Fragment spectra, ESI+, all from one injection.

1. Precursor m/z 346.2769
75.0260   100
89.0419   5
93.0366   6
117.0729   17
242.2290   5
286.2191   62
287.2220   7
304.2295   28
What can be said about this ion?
Losses from the precursor: C3H6 to 304.2295. Formula candidates: C19H40NO2S+ 0.27. Observed at 14.3 min.

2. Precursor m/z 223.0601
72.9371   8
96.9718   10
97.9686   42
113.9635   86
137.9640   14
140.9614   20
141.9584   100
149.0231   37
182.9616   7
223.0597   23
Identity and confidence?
Likely formula C11H10O5 ([M+H]+, ion C11H11O5+). Some main peaks are unassigned, so the spectrum may be mixed. Observed at 14.4 min.

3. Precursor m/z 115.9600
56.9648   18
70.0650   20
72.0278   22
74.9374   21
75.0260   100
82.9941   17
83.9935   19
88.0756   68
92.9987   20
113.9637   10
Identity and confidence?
Unknown. Observed at 14.4 min.

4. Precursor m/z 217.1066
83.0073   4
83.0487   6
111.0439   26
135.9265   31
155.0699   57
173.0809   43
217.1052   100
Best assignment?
[M+H]+ of C10H16O5; best candidate, uncertain: Lactone G (AA-DEG), O=C1CCCCC(=O)OCCOCCO1. This scan alone may not settle the call. (p = 0.55). Observed at 14.3 min.
Peak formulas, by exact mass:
217.1052 C10H17O5+ precursor
173.0809 C8H13O4+
155.0699 C8H11O3+
111.0439 C6H7O2+
83.0487 C5H7O+
Chance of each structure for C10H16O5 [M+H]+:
Lactone G (AA-DEG), O=C1CCCCC(=O)OCCOCCO1: 0.55
none of these: 0.45

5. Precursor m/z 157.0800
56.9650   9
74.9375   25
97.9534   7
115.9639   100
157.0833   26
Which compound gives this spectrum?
Likely inorganic or metal-containing ion. (p = 0.80). Observed at 14.4 min.

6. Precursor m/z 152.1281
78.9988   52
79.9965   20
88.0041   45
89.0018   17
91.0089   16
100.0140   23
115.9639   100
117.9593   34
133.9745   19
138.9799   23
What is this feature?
Composition C6H18NO3+; not identified further. Some main peaks are unassigned, so the spectrum may be mixed. Observed at 14.3 min.

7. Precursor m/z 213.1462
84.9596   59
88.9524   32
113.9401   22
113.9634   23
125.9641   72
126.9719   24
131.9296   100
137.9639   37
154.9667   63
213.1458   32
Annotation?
Composition C10H22NaO3+; not identified further. Another ion of the same compound would help confirm this. Some main peaks are unassigned, so the spectrum may be mixed. Observed at 14.4 min.

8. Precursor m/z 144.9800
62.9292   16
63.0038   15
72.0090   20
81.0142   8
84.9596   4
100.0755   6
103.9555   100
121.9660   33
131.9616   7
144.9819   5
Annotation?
Likely inorganic or metal-containing ion. (p = 0.80). Observed at 14.4 min.

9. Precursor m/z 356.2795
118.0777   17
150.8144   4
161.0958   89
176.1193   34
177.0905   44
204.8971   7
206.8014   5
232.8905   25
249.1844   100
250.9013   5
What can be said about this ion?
Tentative composition C20H38NO4+. (p = 0.78). Observed at 14.3 min.
Peak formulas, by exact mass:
177.0905 C11H13O2+
161.0958 C11H13O+

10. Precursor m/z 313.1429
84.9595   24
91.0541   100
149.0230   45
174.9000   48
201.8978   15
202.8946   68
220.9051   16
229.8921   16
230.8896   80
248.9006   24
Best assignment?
[M+H]+ of C19H20O4: Benzyl butyl phthalate, CCCCOC(=O)c1ccccc1C(=O)OCc1ccccc1, or an isomer much like it. Some main peaks are unassigned, so the spectrum may be mixed. Observed at 14.4 min.

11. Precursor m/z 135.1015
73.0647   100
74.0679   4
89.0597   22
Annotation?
Likely formula C6H14O3 ([M+H]+, ion C6H15O3+). Likely class: Organooxygen compounds. (p = 0.85). Observed at 14.5 min.
Peak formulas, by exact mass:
89.0597 C4H9O2+
73.0647 C4H9O+
Chance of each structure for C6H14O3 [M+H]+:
2-(2-Ethoxyethoxy)ethanol, CCOCCOCCO: 0.22
none of these: 0.78

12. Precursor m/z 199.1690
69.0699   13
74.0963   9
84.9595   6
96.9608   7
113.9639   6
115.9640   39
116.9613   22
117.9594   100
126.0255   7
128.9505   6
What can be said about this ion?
Tentative composition C12H23O2+. Some main peaks are unassigned, so the spectrum may be mixed. Observed at 14.4 min.

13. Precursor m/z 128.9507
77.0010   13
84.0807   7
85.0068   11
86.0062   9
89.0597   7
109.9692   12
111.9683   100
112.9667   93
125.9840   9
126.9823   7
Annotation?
Unknown. Observed at 14.4 min.

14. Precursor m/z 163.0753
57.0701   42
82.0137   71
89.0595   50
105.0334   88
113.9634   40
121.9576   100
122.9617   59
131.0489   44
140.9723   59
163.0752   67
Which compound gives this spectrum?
Composition C10H11O2+; not identified further. This scan alone may not settle the call. Observed at 14.4 min.

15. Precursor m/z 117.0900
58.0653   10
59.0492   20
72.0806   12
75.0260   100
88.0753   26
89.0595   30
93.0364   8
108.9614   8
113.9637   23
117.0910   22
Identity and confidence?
Tentative composition C6H13O2+. Some main peaks are unassigned, so the spectrum may be mixed. Observed at 14.4 min.

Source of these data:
Organisms in the study include: Bacteria, Fungi
MS platform: Q Exactive Plus
Run details: material: wood shavings extract; extract: 50% methanol soak; method: reverse phase LC-MS/MS, Q Exactive Plus
Project: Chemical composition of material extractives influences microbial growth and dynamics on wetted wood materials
Keywords: metabolomics, built environment, wood
MassIVE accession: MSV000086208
